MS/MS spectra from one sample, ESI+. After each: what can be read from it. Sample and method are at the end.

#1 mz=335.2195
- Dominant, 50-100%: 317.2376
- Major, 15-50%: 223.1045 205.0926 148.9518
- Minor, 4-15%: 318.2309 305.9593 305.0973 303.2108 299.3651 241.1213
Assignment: Best ion formula, uncertain: C20H31O4+. A better scan would help confirm this. Much of the strong signal is not assigned to this ion. It comes off at 5.0 min.

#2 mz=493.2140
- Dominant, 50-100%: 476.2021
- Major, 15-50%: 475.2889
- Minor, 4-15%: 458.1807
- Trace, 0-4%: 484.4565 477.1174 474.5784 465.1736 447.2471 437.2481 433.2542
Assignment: Best ion formula, uncertain: C24H33N2O9+. A better scan would help confirm this. Much of the strong signal is not assigned to this ion. It comes off at 9.8 min.

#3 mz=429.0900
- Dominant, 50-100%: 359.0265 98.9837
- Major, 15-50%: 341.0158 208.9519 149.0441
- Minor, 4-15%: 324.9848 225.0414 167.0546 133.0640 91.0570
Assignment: Reads as siloxane background ion. (p = 0.95). It comes off at 3.3 min.

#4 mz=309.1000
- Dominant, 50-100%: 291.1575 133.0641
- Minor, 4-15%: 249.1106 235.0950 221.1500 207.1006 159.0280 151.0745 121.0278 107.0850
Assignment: By mass alone: 159.0280 C6H7O5+, 107.0850 C8H11+. No confident formula. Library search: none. It comes off at 8.7 min.

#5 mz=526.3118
- Dominant, 50-100%: 385.2717
- Major, 15-50%: 341.3031 [C21H41O3+] 106.0494 [C3H8NO3+]
- Minor, 4-15%: 227.1995 [C14H27O2+] 133.1005 [C10H13+] 131.0849 [C10H11+] 119.0850 [C9H11+] 95.0852 [C7H11+] 93.0695 [C7H9+] 91.0539 [C7H7+]
Assignment: Probably LPS 18:0, C24H48NO9P, as [M+H]+. (p = 0.81). It comes off at 15.1 min.

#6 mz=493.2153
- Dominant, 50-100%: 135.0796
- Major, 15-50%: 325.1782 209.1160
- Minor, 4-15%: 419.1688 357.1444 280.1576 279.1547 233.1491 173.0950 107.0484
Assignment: By mass alone: 135.0796 C9H11O+, 107.0484 C7H7O+. No confident formula. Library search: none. It comes off at 12.5 min.

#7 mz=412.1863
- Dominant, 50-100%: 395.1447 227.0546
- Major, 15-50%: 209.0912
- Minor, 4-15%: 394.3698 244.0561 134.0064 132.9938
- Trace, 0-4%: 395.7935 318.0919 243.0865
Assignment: The ion is C21H31ClNO5+. A better scan would help confirm this. Much of the strong signal is not assigned to this ion. It comes off at 9.1 min.

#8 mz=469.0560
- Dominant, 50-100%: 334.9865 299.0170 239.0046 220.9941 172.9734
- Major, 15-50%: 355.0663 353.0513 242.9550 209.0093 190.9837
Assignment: Reads as metal adduct ion. (p = 0.51). It comes off at 6.5 min.

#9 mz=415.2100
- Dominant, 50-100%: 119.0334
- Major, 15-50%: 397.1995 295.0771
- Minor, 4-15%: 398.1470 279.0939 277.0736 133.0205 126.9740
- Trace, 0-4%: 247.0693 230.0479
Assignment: Neutral losses: H2O to 397.1995. By mass alone: 119.0334 C4H7O4+. No confident formula. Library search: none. It comes off at 8.8 min.

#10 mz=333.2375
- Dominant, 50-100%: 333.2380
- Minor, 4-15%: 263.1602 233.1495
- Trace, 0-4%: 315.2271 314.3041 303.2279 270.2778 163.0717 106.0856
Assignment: Neutral losses: CH2O to 303.2279. By mass alone: 106.0856 C4H12NO2+. Formula candidates: C19H34NaO3+, score 0.18. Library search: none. It comes off at 14.4 min.

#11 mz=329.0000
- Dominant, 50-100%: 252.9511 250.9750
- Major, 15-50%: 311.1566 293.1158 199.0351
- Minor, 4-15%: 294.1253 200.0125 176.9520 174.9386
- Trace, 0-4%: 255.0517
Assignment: Best ion formula, uncertain: C13H14BrO5+. Much of the strong signal is not assigned to this ion. It comes off at 10.0 min.

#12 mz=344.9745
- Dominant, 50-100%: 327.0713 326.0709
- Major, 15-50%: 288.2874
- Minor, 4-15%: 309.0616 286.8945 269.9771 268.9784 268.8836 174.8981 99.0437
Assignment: By mass alone: 99.0437 C5H7O2+. No confident formula. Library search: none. It comes off at 7.2 min.

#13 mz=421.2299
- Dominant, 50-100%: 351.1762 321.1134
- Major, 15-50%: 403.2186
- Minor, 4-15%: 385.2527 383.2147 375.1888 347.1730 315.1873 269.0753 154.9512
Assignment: Best ion formula, uncertain: C22H33N2O6+. It comes off at 14.1 min.

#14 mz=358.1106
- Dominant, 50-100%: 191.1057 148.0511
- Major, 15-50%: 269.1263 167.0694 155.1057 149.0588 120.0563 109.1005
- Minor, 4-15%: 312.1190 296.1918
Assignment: By mass alone: 155.1057 C9H15O2+, 109.1005 C8H13+. No confident formula. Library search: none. It comes off at 9.9 min.

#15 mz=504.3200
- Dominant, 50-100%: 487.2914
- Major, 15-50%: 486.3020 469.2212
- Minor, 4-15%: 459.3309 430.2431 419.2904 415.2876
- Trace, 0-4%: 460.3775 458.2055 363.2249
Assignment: Formula candidates: C31H42N3O3+, score 0.26. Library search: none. It comes off at 10.7 min.

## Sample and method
Sample origin: Homo sapiens
Acquired on: LTQ Orbitrap Velos
Study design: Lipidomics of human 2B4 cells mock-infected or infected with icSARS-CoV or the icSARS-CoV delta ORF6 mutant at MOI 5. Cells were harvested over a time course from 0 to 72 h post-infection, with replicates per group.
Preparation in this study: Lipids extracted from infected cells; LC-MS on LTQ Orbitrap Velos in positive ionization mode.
Time: 12 h post-infection
Dose: MOI 5
Material: cells
Treatment: icSARS-CoV infection
Method: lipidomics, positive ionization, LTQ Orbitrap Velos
Strain: 2B4
Project: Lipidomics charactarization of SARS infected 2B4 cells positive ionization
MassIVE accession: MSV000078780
